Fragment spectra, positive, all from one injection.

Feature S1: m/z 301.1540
- m/z:199.0995 | intensity:9
- m/z:189.0658 | intensity:12 | id:C10H9N2O2+
- m/z:185.0737 | intensity:8
- m/z:181.1019 | intensity:8 | id:C14H13+
- m/z:180.1018 | intensity:100 | id:C10H14NO2+
- m/z:167.0518 | intensity:9
- m/z:166.0488 | intensity:10 | id:C8H8NO3+
- m/z:163.0827 | intensity:10
- m/z:162.0925 | intensity:7
- m/z:159.0910 | intensity:10 | id:C10H11N2+
- m/z:149.0437 | intensity:11
- m/z:148.0877 | intensity:7
- m/z:148.0379 | intensity:17 | id:C8H6NO2+
- m/z:138.0910 | intensity:17 | id:C8H12NO+
- m/z:134.0974 | intensity:8 | id:C9H12N+
- m/z:124.0755 | intensity:18 | id:C7H10NO+
- m/z:121.0878 | intensity:10
- m/z:120.0804 | intensity:11 | id:C8H10N+
Annotation?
Ion formula probably C17H21N2O3+. Retention 237 s.

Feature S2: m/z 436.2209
- m/z:436.2197 | intensity:95 | id:precursor
- m/z:419.1956 | intensity:40 | id:C25H27N2O4+ (NH3 lost)
- m/z:349.1255 | intensity:45
- m/z:348.1220 | intensity:92 | id:C21H18NO4+ (C4H12N2 lost)
- m/z:314.0826 | intensity:37
- m/z:291.0635 | intensity:93 | id:C18H11O4+
- m/z:290.0805 | intensity:39 | id:C18H12NO3+
- m/z:265.0836 | intensity:35 | id:C17H13O3+
- m/z:229.1547 | intensity:50 | id:C11H21N2O3+
- m/z:229.1133 | intensity:40
- m/z:216.1320 | intensity:47 | id:C9H18N3O3+
- m/z:194.1169 | intensity:55 | id:C11H16NO2+
- m/z:180.0997 | intensity:50 | id:C10H14NO2+
- m/z:173.1284 | intensity:100 | id:C8H17N2O2+
- m/z:146.0341 | intensity:46 | id:C7H4N3O+
- m/z:129.1010 | intensity:69 | id:C6H13N2O+
- m/z:120.0804 | intensity:76 | id:C8H10N+
- m/z:110.0732 | intensity:31
Annotation?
Ion C25H30N3O4+, likely [M+H]+ of C25H29N3O4; structure open. A better scan would help confirm this. Retention 239 s.
Chance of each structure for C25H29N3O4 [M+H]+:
  Cadabicine, O=C1C=Cc2ccc(O)c(c2)Oc2ccc(cc2)C=CC(=O)NCCCNCCCCN1 (14%)
  O=C1C=Cc2ccc(cc2)Oc2cc(ccc2O)C=CC(=O)NCCCNCCCCN1 (in silico) (6%)
  other (80%)

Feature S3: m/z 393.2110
- m/z:243.0808 | intensity:10
- m/z:235.1063 | intensity:46 | id:C12H15N2O3+
- m/z:217.0918 | intensity:11 | id:C7H13N4O4+
- m/z:201.1230 | intensity:15 | id:C9H17N2O3+
- m/z:200.1386 | intensity:45 | id:C9H18N3O2+
- m/z:190.0843 | intensity:14
- m/z:183.1107 | intensity:33 | id:C9H15N2O2+
- m/z:175.0865 | intensity:17 | id:C10H11N2O+
- m/z:166.0857 | intensity:27 | id:C9H12NO2+
- m/z:155.1177 | intensity:18 | id:C8H15N2O+
- m/z:141.0996 | intensity:23
- m/z:141.0634 | intensity:11
- m/z:138.0906 | intensity:14 | id:C8H12NO+
- m/z:136.0752 | intensity:13 | id:C8H10NO+
- m/z:130.0644 | intensity:17 | id:C9H8N+
- m/z:121.0827 | intensity:13
- m/z:120.0805 | intensity:100 | id:C8H10N+
- m/z:110.0704 | intensity:12 | id:C5H8N3+
What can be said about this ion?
Ion C19H29N4O5+, likely [M+H]+ of C19H28N4O5; structure open. A better scan would help confirm this. Retention 239 s.
Chance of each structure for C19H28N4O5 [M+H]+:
  Asn-Leu-Phe, CC(C)CC(NC(=O)C(N)CC(N)=O)C(=O)NC(Cc1ccccc1)C(=O)O (8%)
  Asn-Ile-Phe, CCC(C)C(NC(=O)C(N)CC(N)=O)C(=O)NC(Cc1ccccc1)C(=O)O (4%)
  other (88%)

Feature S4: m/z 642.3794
- m/z:438.2697 | intensity:43
- m/z:343.1962 | intensity:90
- m/z:326.1740 | intensity:56
- m/z:325.1876 | intensity:94
- m/z:313.1724 | intensity:68
- m/z:308.1625 | intensity:49
- m/z:295.1617 | intensity:69
- m/z:263.1390 | intensity:59 | id:C14H19N2O3+
- m/z:242.1494 | intensity:95 | id:C11H20N3O3+
- m/z:229.1535 | intensity:60 | id:C11H21N2O3+
- m/z:214.1540 | intensity:68 | id:C10H20N3O2+
- m/z:213.1198 | intensity:52 | id:C5H17N4O5+
- m/z:197.1259 | intensity:39
- m/z:187.1075 | intensity:100 | id:C8H15N2O3+
- m/z:180.1022 | intensity:52 | id:C10H14NO2+
- m/z:136.0746 | intensity:59 | id:C8H10NO+
- m/z:129.1016 | intensity:59 | id:C6H13N2O+
- m/z:116.0702 | intensity:40 | id:C5H10NO2+
Identity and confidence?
Ion C29H52N7O9+, likely [M+H]+ of C29H51N7O9; structure open. A better scan would help confirm this. Retention 239 s.

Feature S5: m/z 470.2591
- m/z:339.1642 | intensity:22 | id:C15H23N4O5+
- m/z:299.1005 | intensity:7
- m/z:260.1574 | intensity:9 | id:C11H22N3O4+
- m/z:243.1312 | intensity:39
- m/z:242.1483 | intensity:40 | id:C11H20N3O3+
- m/z:229.1543 | intensity:15 | id:C11H21N2O3+
- m/z:228.1327 | intensity:8 | id:C10H18N3O3+
- m/z:211.1059 | intensity:27 | id:C10H15N2O3+
- m/z:201.1217 | intensity:10 | id:C9H17N2O3+
- m/z:197.1272 | intensity:46 | id:C10H17N2O2+
- m/z:196.1427 | intensity:7 | id:C10H18N3O+
- m/z:183.1114 | intensity:100 | id:C9H15N2O2+
- m/z:180.0997 | intensity:12
- m/z:147.0423 | intensity:9
- m/z:132.1012 | intensity:23 | id:C6H14NO2+
- m/z:129.0656 | intensity:8 | id:C5H9N2O2+
- m/z:120.0794 | intensity:7 | id:C8H10N+
- m/z:101.0703 | intensity:28 | id:C4H9N2O+
What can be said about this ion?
Ion C21H36N5O7+, likely [M+H]+ of C21H35N5O7; structure open. Retention 240 s.
Chance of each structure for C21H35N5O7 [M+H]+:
  CC(C)CC(NC(=O)C(CCC(N)=O)NC(=O)C(NC(=O)C1CCC(=O)N1)C(C)C)C(=O)O (in silico) (8%)
  CCC(C)C(NC(=O)C(CCC(N)=O)NC(=O)C(NC(=O)C1CCC(=O)N1)C(C)C)C(=O)O (in silico) (7%)
  other (85%)

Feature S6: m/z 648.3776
- m/z:632.3530 | intensity:18
- m/z:631.3508 | intensity:70 | id:C28H55O15+ (NH3 lost)
- m/z:349.1858 | intensity:14 | id:C16H29O8+
- m/z:287.1478 | intensity:29 | id:C14H23O6+
- m/z:261.1314 | intensity:15 | id:C12H21O6+
- m/z:243.1222 | intensity:15 | id:C12H19O5+
- m/z:239.1473 | intensity:20 | id:C10H23O6+
- m/z:217.1043 | intensity:13 | id:C10H17O5+
- m/z:215.1377 | intensity:16
- m/z:199.0951 | intensity:13 | id:C10H15O4+
- m/z:177.1103 | intensity:43 | id:C8H17O4+
- m/z:173.0812 | intensity:16 | id:C8H13O4+
- m/z:155.0699 | intensity:63 | id:C8H11O3+
- m/z:133.0851 | intensity:100 | id:C6H13O3+
- m/z:131.0716 | intensity:15
- m/z:120.0783 | intensity:14
- m/z:111.0430 | intensity:21 | id:C6H7O2+
- m/z:99.0430 | intensity:16 | id:C5H7O2+
Best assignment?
Ion C28H58NO15+, likely [M+NH4]+ of C28H54O15; structure open. Retention 242 s.
Chance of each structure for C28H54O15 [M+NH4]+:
  OCCOCCOCCOCCOCCOCCOC1COC2C(OCCOCCOCCOCCOCCO)COC12 (in silico) (8%)
  O=C(O)CCCCC(=O)OCCOCCOCCOCCOCCOCCOCCOCCOCCOCCOCCO (5%)
  other (87%)

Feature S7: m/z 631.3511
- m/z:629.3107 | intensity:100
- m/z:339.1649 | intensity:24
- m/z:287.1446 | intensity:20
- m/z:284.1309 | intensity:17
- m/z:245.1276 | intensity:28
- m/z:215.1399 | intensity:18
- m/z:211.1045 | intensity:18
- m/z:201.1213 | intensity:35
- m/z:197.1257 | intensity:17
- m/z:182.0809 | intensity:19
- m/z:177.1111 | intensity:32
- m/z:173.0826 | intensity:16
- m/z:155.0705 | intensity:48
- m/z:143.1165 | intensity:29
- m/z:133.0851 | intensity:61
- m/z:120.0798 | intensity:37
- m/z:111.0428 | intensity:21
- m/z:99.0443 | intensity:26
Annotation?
Formula: undetermined. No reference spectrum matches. Retention 242 s.

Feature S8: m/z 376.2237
- m/z:243.0898 | intensity:10
- m/z:233.1629 | intensity:30 | id:C14H21N2O+
- m/z:229.1530 | intensity:39 | id:C11H21N2O3+
- m/z:226.1113 | intensity:8
- m/z:217.1355 | intensity:44
- m/z:216.1120 | intensity:16 | id:C12H14N3O+
- m/z:200.1274 | intensity:8 | id:C10H18NO3+
- m/z:198.1034 | intensity:8
- m/z:187.0841 | intensity:16 | id:C11H11N2O+
- m/z:180.0997 | intensity:14 | id:C10H14NO2+
- m/z:173.0660 | intensity:11
- m/z:172.1153 | intensity:19
- m/z:170.1354 | intensity:9
- m/z:169.1329 | intensity:29 | id:C9H17N2O+
- m/z:159.0913 | intensity:12 | id:C10H11N2+
- m/z:121.0828 | intensity:8
- m/z:120.0800 | intensity:100 | id:C8H10N+
- m/z:104.0522 | intensity:13
Identity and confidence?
Ion C20H30N3O4+, likely [M+H]+ of C20H29N3O4; structure open. A better scan would help confirm this. Retention 245 s.
Chance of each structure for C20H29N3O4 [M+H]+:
  Phe-Pro-Ile, CCC(C)C(NC(=O)C1CCCN1C(=O)C(N)Cc1ccccc1)C(=O)O (16%)
  CC(C)C(NC(=O)C1CCN(C(=O)C(N)Cc2ccccc2)CC1)C(=O)O (8%)
  other (76%)

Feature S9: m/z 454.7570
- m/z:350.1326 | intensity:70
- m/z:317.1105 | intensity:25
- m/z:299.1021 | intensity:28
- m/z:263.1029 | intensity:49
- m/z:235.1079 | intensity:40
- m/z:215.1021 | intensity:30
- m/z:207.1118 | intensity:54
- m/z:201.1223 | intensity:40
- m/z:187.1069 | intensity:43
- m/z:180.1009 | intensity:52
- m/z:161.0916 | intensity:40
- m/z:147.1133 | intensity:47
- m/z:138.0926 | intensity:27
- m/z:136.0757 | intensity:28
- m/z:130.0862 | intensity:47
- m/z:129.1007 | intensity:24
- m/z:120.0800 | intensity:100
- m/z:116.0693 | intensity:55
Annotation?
By mass alone: 116.0693 C5H10NO2+. Formula: undetermined. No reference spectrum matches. Retention 247 s.

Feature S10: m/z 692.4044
- m/z:692.4041 | intensity:11 | id:precursor
- m/z:676.3788 | intensity:22 | id:C29H58NO16+ (CH4 lost)
- m/z:675.3798 | intensity:55 | id:C30H59O16+ (NH3 lost)
- m/z:437.2296 | intensity:13
- m/z:349.1852 | intensity:13 | id:C16H29O8+
- m/z:331.1726 | intensity:10 | id:C16H27O7+
- m/z:305.1586 | intensity:16 | id:C14H25O7+
- m/z:287.1475 | intensity:10 | id:C14H23O6+
- m/z:243.1196 | intensity:18 | id:C12H19O5+
- m/z:221.1366 | intensity:10 | id:C10H21O5+
- m/z:199.0961 | intensity:18 | id:C10H15O4+
- m/z:177.1110 | intensity:50 | id:C8H17O4+
- m/z:175.0932 | intensity:12
- m/z:173.0791 | intensity:22 | id:C8H13O4+
- m/z:155.0693 | intensity:73 | id:C8H11O3+
- m/z:133.0853 | intensity:100 | id:C6H13O3+
- m/z:111.0441 | intensity:19 | id:C6H7O2+
- m/z:99.0434 | intensity:20 | id:C5H7O2+
Best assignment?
Ion formula probably C30H62NO16+. Retention 249 s.

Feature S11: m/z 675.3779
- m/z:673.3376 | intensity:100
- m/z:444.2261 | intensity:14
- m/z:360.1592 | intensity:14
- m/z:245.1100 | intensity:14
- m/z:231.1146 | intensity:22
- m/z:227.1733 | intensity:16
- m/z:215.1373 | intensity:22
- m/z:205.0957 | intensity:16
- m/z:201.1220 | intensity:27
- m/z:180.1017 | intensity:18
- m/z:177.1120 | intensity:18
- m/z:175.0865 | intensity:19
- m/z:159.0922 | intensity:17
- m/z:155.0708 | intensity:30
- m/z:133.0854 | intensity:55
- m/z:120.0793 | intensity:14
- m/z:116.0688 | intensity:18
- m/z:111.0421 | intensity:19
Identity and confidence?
By mass alone: 116.0688 C5H10NO2+. Formula: undetermined. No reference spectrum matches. Retention 250 s.

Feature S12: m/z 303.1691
- m/z:181.1040 | intensity:13
- m/z:180.1009 | intensity:100 | id:C10H14NO2+
- m/z:162.0901 | intensity:5 | id:C10H12NO+
- m/z:148.0376 | intensity:5 | id:C8H6NO2+
- m/z:143.1171 | intensity:7 | id:C7H15N2O+
- m/z:138.0902 | intensity:18 | id:C8H12NO+
- m/z:136.1110 | intensity:4 | id:C9H14N+
- m/z:124.0750 | intensity:11 | id:C7H10NO+
- m/z:121.0885 | intensity:7
- m/z:120.0802 | intensity:10 | id:C8H10N+
Identity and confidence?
Ion formula probably C17H23N2O3+. A better scan would help confirm this. Retention 250 s.

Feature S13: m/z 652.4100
- m/z:652.4126 | intensity:9 | id:precursor
- m/z:636.3838 | intensity:8 | id:C27H58NO15+ (CH4 lost)
- m/z:635.3824 | intensity:12 | id:C28H59O15+ (NH3 lost)
- m/z:528.2228 | intensity:9
- m/z:423.2576 | intensity:15
- m/z:361.1854 | intensity:8
- m/z:309.1870 | intensity:8 | id:C14H29O7+ from *CCOCCOCCOCCOCCOCCOCCO
- m/z:234.1241 | intensity:9
- m/z:221.1371 | intensity:16 | id:C10H21O5+ from *CCOCCOCCOCCOCCO
- m/z:219.1197 | intensity:9
- m/z:180.1001 | intensity:8 | id:C10H14NO2+
- m/z:177.1109 | intensity:58 | id:C8H17O4+ from *CCOCCOCCOCCO
- m/z:175.0955 | intensity:13 | id:C8H15O4+
- m/z:136.0742 | intensity:15
- m/z:134.0898 | intensity:8
- m/z:133.0855 | intensity:100 | id:C6H13O3+ from *CCOCCOCCO
- m/z:129.1010 | intensity:14
- m/z:120.0813 | intensity:8
What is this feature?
Likely HO-PEG14-OH, OCCOCCOCCOCCOCCOCCOCCOCCOCCOCCOCCOCCOCCOCCO (C28H58O15, [M+NH4]+). Class: Organooxygen compounds. Retention 251 s.
Chance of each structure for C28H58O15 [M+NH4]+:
  HO-PEG14-OH, OCCOCCOCCOCCOCCOCCOCCOCCOCCOCCOCCOCCOCCOCCO (85%)
  other (15%)

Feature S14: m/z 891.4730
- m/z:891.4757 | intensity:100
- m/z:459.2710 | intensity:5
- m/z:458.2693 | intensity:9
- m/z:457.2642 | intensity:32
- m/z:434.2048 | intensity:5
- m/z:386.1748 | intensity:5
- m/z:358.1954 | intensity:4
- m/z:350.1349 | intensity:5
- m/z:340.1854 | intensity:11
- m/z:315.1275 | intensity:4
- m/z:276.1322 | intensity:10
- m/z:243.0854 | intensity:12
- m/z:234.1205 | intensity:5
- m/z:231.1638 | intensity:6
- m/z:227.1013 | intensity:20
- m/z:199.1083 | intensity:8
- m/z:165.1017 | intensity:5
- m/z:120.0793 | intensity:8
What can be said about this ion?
Ion formula probably C41H64N9O13+. What was isolated is the M+1 isotope of that ion. Retention 255 s.

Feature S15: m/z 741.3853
- m/z:741.3859 | intensity:100 | id:precursor
- m/z:725.4330 | intensity:1
- m/z:724.4246 | intensity:1
- m/z:303.1667 | intensity:1
- m/z:300.1512 | intensity:1
- m/z:288.1346 | intensity:1
- m/z:247.1106 | intensity:1
- m/z:244.0897 | intensity:1
- m/z:243.0870 | intensity:4
- m/z:226.1503 | intensity:1 | id:C6H20N5O4+
- m/z:201.1216 | intensity:1
- m/z:177.0521 | intensity:1 | id:C6H5N6O+
- m/z:173.0869 | intensity:1
- m/z:136.0757 | intensity:1 | id:C8H10NO+
- m/z:133.0844 | intensity:1
- m/z:120.0795 | intensity:1 | id:C8H10N+
Identity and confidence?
Ion formula probably C36H53N8O9+. A better scan would help confirm this. Retention 256 s.
Chance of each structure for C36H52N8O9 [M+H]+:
  CCC(C)C(NC(=O)C1CCCN1C(=O)CNC(=O)C1CCCN1C(=O)C(N)Cc1ccccc1)C(=O)N1CCCC1C(=O)NC(CC(N)=O)C(=O)O (36%)
  other (64%)

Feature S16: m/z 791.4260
- m/z:791.4259 | intensity:20 | id:precursor
- m/z:626.3461 | intensity:10
- m/z:608.3380 | intensity:12
- m/z:521.2703 | intensity:9
- m/z:520.2735 | intensity:18
- m/z:450.2387 | intensity:33
- m/z:449.2374 | intensity:100
- m/z:343.1966 | intensity:29
- m/z:284.1591 | intensity:23
- m/z:272.1592 | intensity:48
- m/z:266.1501 | intensity:25 | id:C13H20N3O3+
- m/z:265.1538 | intensity:16 | id:C14H21N2O3+
- m/z:243.0854 | intensity:18
- m/z:201.1223 | intensity:27 | id:C9H17N2O3+
- m/z:187.1074 | intensity:9 | id:C8H15N2O3+
- m/z:185.0922 | intensity:25 | id:C8H13N2O3+
- m/z:173.1276 | intensity:14 | id:C8H17N2O2+
- m/z:167.0814 | intensity:8 | id:C8H11N2O2+
What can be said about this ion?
Tentatively CC(NC(=O)C(NC(=O)C(N)C(C)O)C(C)C)C(=O)NC(C)C(=O)N1CCCC1C(=O)NC(CO)C(=O)NC(C(=O)NC(Cc1ccccc1)C(=O)O)C(C)C or a related isomer (C37H58N8O11, [M+H]+). Retention 256 s.
Chance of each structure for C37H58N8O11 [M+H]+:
  CC(NC(=O)C(NC(=O)C(N)C(C)O)C(C)C)C(=O)NC(C)C(=O)N1CCCC1C(=O)NC(CO)C(=O)NC(C(=O)NC(Cc1ccccc1)C(=O)O)C(C)C (39%)
  other (61%)

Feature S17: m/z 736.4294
- m/z:736.4262 | intensity:22 | id:precursor
- m/z:720.4125 | intensity:20
- m/z:719.4022 | intensity:42 | id:C32H63O17+ (NH3 lost)
- m/z:349.1822 | intensity:21 | id:C16H29O8+
- m/z:287.1479 | intensity:26 | id:C14H23O6+
- m/z:244.0867 | intensity:25
- m/z:243.0857 | intensity:74 | id:C11H15O6+
- m/z:221.1362 | intensity:25 | id:C10H21O5+
- m/z:213.1233 | intensity:19
- m/z:177.1102 | intensity:77 | id:C8H17O4+
- m/z:173.0892 | intensity:44
- m/z:155.0697 | intensity:40 | id:C8H11O3+
- m/z:133.0849 | intensity:100 | id:C6H13O3+
- m/z:131.0696 | intensity:17 | id:C6H11O3+
- m/z:125.0595 | intensity:21 | id:C7H9O2+
- m/z:120.0803 | intensity:17
- m/z:111.0446 | intensity:27 | id:C6H7O2+
- m/z:99.0446 | intensity:23 | id:C5H7O2+
Which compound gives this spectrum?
Ion C32H66NO17+, likely [M+NH4]+ of C32H62O17; structure open. A better scan would help confirm this. Retention 257 s.

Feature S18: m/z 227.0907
- m/z:227.0909 | intensity:89 | id:precursor
- m/z:200.0786 | intensity:15
- m/z:199.0954 | intensity:13 | id:C11H11N4+ (CO lost)
- m/z:182.1153 | intensity:6
- m/z:182.0688 | intensity:5 | id:C11H8N3+ (CH3NO lost)
- m/z:176.0875 | intensity:4
- m/z:175.0845 | intensity:27
- m/z:158.0774 | intensity:12
- m/z:157.0745 | intensity:100 | id:C10H9N2+ (C2H2N2O lost)
- m/z:131.0665 | intensity:4
- m/z:130.0638 | intensity:31 | id:C9H8N+ (C3H3N3O lost)
- m/z:103.0532 | intensity:15 | id:C8H7+
Best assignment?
Ion C12H11N4O+, likely [M+H]+ of C12H10N4O; structure open. Retention 257 s.
Chance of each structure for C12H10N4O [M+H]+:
  Cc1cc2nc3nc[nH]c(=O)c3nc2cc1C (in silico) (17%)
  other (83%)

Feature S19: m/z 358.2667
- m/z:298.0887 | intensity:8
- m/z:277.0921 | intensity:8
- m/z:245.1840 | intensity:34 | id:C12H25N2O3+
- m/z:243.0840 | intensity:8
- m/z:233.0670 | intensity:8
- m/z:227.1731 | intensity:9 | id:C12H23N2O2+
- m/z:218.0965 | intensity:11
- m/z:207.0919 | intensity:11
- m/z:200.1824 | intensity:15
- m/z:199.1786 | intensity:100 | id:C11H23N2O+
- m/z:195.0910 | intensity:7
- m/z:181.1707 | intensity:7 | id:C11H21N2+
- m/z:180.0990 | intensity:15
- m/z:152.1057 | intensity:8 | id:C9H14NO+
- m/z:132.1020 | intensity:15 | id:C6H14NO2+
- m/z:129.0983 | intensity:7
- m/z:128.0652 | intensity:7
- m/z:103.0534 | intensity:7 | id:C8H7+
Annotation?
Ion formula probably C18H36N3O4+. A better scan would help confirm this. Retention 259 s.
Chance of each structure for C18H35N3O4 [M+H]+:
  Leu-leu-leu, CC(C)CC(N)C(=O)NC(CC(C)C)C(=O)NC(CC(C)C)C(=O)O (22%)
  Ile-Ile-Ile, CCC(C)C(N)C(=O)NC(C(=O)NC(C(=O)O)C(C)CC)C(C)CC (10%)
  Leu-Ile-Ile, CCC(C)C(NC(=O)C(NC(=O)C(N)CC(C)C)C(C)CC)C(=O)O (7%)
  Leu-Leu-Ile, CCC(C)C(NC(=O)C(CC(C)C)NC(=O)C(N)CC(C)C)C(=O)O (4%)
  other (57%)

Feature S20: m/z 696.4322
- m/z:696.4297 | intensity:22 | id:precursor
- m/z:679.4017 | intensity:23
- m/z:497.2325 | intensity:28
- m/z:427.2437 | intensity:23
- m/z:303.1640 | intensity:32
- m/z:291.1666 | intensity:22
- m/z:285.1220 | intensity:27
- m/z:243.0867 | intensity:48 | id:C11H15O6+
- m/z:229.0675 | intensity:33
- m/z:221.1327 | intensity:25 | id:C17H17+
- m/z:217.1178 | intensity:46
- m/z:215.1370 | intensity:23
- m/z:201.1191 | intensity:36
- m/z:180.0987 | intensity:27
- m/z:177.1108 | intensity:70 | id:C8H17O4+
- m/z:169.0961 | intensity:57
- m/z:136.0731 | intensity:65
- m/z:133.0845 | intensity:100 | id:C6H13O3+
What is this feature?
Ion formula probably C30H66NO16+. A better scan would help confirm this. Retention 259 s.

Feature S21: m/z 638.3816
- m/z:425.2694 | intensity:15
- m/z:355.1620 | intensity:8 | id:C15H23N4O6+
- m/z:327.1646 | intensity:9 | id:C14H23N4O5+
- m/z:325.1539 | intensity:9 | id:C19H21N2O3+
- m/z:311.1683 | intensity:15
- m/z:297.1599 | intensity:11
- m/z:243.0858 | intensity:13
- m/z:229.1517 | intensity:39
- m/z:216.1255 | intensity:16
- m/z:215.1372 | intensity:100 | id:C10H19N2O3+
- m/z:214.1168 | intensity:20 | id:C9H16N3O3+
- m/z:213.1205 | intensity:8
- m/z:211.1413 | intensity:19
- m/z:186.1223 | intensity:30 | id:C8H16N3O2+
- m/z:183.1467 | intensity:25
- m/z:180.0990 | intensity:13
- m/z:141.1014 | intensity:8 | id:C7H13N2O+
- m/z:120.0775 | intensity:9
What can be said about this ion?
Ion C30H52N7O8+, likely [M+H]+ of C30H51N7O8; structure open. Class: Polypeptides. A better scan would help confirm this. Retention 259 s.

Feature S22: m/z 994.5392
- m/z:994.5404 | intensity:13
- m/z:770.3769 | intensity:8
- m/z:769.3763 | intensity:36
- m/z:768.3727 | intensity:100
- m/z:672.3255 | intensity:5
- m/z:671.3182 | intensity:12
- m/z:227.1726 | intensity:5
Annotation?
Ion formula probably C46H76N9O15+. Retention 260 s.

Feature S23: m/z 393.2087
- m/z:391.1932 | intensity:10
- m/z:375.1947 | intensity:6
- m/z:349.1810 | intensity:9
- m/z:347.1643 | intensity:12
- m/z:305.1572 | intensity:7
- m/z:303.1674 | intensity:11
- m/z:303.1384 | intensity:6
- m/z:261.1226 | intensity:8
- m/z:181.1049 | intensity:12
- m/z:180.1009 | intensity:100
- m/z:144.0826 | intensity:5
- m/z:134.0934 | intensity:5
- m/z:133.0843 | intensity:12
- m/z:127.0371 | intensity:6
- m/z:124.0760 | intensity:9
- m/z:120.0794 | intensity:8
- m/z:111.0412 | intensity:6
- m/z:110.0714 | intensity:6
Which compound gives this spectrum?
Ion formula probably C16H34NaO9+. A better scan would help confirm this. Retention 262 s.

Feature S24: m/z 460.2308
- m/z:460.2310 | intensity:4 | id:precursor
- m/z:401.1557 | intensity:5 | id:C22H25O7+ (C3H9N lost)
- m/z:381.1303 | intensity:9
- m/z:222.0834 | intensity:14
- m/z:221.0799 | intensity:100 | id:C12H13O4+
- m/z:180.0998 | intensity:9 | id:C10H14NO2+
- m/z:177.0549 | intensity:7 | id:C10H9O3+
- m/z:137.0586 | intensity:12 | id:C8H9O2+
- m/z:110.0693 | intensity:5
Annotation?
Ion formula probably C25H34NO7+. Retention 263 s.
Chance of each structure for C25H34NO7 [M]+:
  COc1cc(CC(CO)Oc2ccc(C=CC(=O)OCC[N+](C)(C)C)cc2OC)ccc1O (in silico) (11%)
  other (89%)

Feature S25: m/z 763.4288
- m/z:761.3908 | intensity:96
- m/z:403.1525 | intensity:31
- m/z:331.1738 | intensity:27
- m/z:303.1697 | intensity:44
- m/z:287.1408 | intensity:25
- m/z:243.0872 | intensity:38 | id:C11H15O6+
- m/z:237.1327 | intensity:28 | id:C10H21O6+
- m/z:231.0963 | intensity:24
- m/z:229.1516 | intensity:34
- m/z:213.1553 | intensity:22
- m/z:201.1254 | intensity:22
- m/z:201.0827 | intensity:24
- m/z:185.1692 | intensity:24
- m/z:180.1013 | intensity:56
- m/z:177.1109 | intensity:47 | id:C8H17O4+
- m/z:155.0717 | intensity:27
- m/z:136.0748 | intensity:35
- m/z:133.0867 | intensity:100 | id:C6H13O3+
What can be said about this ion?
Tentatively Octaethylene glycol, OCCOCCOCCOCCOCCOCCOCCOCCO (C16H34O9, [2M+Na]+). This ion alone may not settle the call. Retention 263 s.

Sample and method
Organisms in the study include: Homo sapiens, Rattus norvegicus
MS platform: maXis
Preparation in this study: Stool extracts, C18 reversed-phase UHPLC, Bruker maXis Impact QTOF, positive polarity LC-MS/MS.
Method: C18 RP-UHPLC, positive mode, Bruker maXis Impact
Material: stool
Project: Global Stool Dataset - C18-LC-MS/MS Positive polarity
Keywords: Stool
